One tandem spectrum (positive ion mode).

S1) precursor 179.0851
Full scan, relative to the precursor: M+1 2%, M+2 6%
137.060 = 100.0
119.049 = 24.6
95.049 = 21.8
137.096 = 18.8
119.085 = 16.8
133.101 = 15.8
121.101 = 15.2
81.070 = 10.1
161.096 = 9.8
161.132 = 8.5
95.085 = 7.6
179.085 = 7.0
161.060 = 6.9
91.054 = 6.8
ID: By mass alone: 91.054 C7H7+. Formula: undetermined. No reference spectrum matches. Elutes at 1.0 min. Energy setting: 30.

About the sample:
Species: Arabidopsis thaliana
Instrument: Thermo Q Exactive HF hybrid Orbitrap
Material: plant tissue
Method: HILIC amide, positive mode
Dataset: Arabidopsis Nit1 knockout metabolomics
Repository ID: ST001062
